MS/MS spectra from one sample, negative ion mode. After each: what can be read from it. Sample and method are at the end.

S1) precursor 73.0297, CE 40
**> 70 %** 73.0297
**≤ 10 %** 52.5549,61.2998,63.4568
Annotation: Best ion formula, uncertain: C3H5O2-. This scan alone may not settle the call. Retention time: 18.1 min.

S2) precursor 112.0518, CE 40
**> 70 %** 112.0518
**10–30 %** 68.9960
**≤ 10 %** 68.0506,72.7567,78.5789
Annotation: C4H6N3O-; most likely C4H7N3O as [M-H]-. No structure assigned. Retention time: 17.5 min.

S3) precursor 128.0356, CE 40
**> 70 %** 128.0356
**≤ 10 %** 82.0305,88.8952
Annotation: The ion is C5H6NO3-. This scan alone may not settle the call. Estimated probability 0.98. Retention time: 18.1 min.
Peak assignments: 82.0305 C4H4NO- (loss of CH2O2) | 128.0356 precursor

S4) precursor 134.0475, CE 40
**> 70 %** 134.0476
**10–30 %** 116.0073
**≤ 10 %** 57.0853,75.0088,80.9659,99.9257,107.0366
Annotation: The ion is C5H4N5-. This scan alone may not settle the call. Retention time: 17.8 min.

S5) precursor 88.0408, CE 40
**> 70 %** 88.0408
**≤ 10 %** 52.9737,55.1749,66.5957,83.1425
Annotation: Best ion formula, uncertain: C3H6NO2-. This scan alone may not settle the call. Retention time: 18.1 min.

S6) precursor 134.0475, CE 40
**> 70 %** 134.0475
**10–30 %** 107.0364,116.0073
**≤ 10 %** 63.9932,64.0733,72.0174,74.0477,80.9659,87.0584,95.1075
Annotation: The ion is C5H4N5-. Retention time: 16.7 min.

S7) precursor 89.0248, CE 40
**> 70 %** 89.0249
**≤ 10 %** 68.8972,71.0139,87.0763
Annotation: Best ion formula, uncertain: C3H5O3-. Retention time: 17.5 min.

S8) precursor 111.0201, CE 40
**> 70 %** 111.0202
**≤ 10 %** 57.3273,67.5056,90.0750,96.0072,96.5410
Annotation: The ion is C4H3N2O2-. This scan alone may not settle the call. Retention time: 17.4 min.

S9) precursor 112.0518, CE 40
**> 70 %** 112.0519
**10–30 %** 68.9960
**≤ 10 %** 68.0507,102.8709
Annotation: C4H6N3O-; most likely C4H7N3O as [M-H]-. No structure assigned. Retention time: 17.1 min.

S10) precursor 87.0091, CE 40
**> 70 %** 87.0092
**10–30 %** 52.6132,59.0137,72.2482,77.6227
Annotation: The ion is C3H3O3-. This scan alone may not settle the call. Retention time: 17.5 min.

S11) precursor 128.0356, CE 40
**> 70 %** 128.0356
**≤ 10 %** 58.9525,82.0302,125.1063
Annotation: The ion is C5H6NO3-. Retention time: 16.8 min.

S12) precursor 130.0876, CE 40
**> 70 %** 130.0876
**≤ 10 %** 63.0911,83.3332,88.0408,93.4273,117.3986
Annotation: The ion is C6H12NO2-. This scan alone may not settle the call. Retention time: 17.3 min.

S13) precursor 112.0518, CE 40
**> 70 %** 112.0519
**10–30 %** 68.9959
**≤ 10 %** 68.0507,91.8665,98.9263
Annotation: C4H6N3O-; most likely C4H7N3O as [M-H]-. No structure assigned. Retention time: 18.1 min.

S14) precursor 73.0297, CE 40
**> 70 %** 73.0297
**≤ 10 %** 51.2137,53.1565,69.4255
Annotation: Best ion formula, uncertain: C3H5O2-. This scan alone may not settle the call. Retention time: 17.3 min.

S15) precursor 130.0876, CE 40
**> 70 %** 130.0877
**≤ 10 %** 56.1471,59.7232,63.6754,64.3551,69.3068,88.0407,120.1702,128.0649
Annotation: The ion is C6H12NO2-. This scan alone may not settle the call. Retention time: 18.3 min.

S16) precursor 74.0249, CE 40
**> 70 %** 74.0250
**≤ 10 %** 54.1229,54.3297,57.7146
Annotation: Best ion formula, uncertain: C2H4NO2-. This scan alone may not settle the call. Retention time: 18.4 min.

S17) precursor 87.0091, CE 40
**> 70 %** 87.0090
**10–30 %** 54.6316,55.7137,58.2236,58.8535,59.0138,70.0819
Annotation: C3H3O3-; most likely C3H4O3 as [M-H]-. No structure assigned. Retention time: 16.7 min.

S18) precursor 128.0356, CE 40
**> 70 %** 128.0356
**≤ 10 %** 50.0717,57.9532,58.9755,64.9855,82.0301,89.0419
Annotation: The ion is C5H6NO3-. Retention time: 17.4 min.

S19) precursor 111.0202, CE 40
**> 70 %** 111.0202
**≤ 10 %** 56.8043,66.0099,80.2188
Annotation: The ion is C4H3N2O2-. This scan alone may not settle the call. Retention time: 16.8 min.

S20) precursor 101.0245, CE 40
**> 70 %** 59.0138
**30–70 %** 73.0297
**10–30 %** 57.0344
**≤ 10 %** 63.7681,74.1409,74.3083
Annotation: The ion is C4H5O3-. Estimated probability 1.00. Retention time: 16.7 min.
Peak assignments: 57.0344 C3H5O- (loss of CO2) | 59.0138 C2H3O2- (loss of C2H2O) | 73.0297 C3H5O2- (loss of CO)

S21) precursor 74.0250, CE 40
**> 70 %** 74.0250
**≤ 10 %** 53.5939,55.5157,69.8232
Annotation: The ion is C2H4NO2-. May be an in-source fragment. Retention time: 18.0 min.

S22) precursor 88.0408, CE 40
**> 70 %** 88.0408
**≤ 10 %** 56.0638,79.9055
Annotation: The ion is C3H6NO2-. This scan alone may not settle the call. Retention time: 17.4 min.

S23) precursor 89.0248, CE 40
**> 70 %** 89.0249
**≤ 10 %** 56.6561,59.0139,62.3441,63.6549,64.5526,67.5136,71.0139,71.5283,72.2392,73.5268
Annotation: [M-H]- of C3H6O3; a weak lead is Glyceraldehyde, O=CC(O)CO or something close to it. Retention time: 18.0 min.

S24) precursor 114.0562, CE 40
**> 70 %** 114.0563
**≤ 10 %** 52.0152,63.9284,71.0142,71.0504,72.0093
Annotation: C5H8NO2-; most likely C5H9NO2 as [M-H]-. No structure assigned. Estimated probability 0.88. Retention time: 17.1 min.
Peak assignments: 71.0142 C3H3O2- (loss of C2H5N) | 71.0504 C4H7O- (loss of HNCO) | 72.0093 C2H2NO2- (loss of C3H6) | 114.0563 precursor

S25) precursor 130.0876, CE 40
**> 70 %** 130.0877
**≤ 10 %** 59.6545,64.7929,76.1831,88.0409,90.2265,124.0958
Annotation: The ion is C6H12NO2-. This scan alone may not settle the call. Retention time: 16.7 min.

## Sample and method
Organism or sample type: Mus musculus
Instrument: Thermo Q Exactive Plus Orbitrap
Study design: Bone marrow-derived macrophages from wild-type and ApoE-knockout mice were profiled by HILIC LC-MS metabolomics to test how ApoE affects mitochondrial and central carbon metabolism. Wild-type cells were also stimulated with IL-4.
Run details: genotype: wild type; treatment: untreated; material: bone marrow-derived macrophages
Data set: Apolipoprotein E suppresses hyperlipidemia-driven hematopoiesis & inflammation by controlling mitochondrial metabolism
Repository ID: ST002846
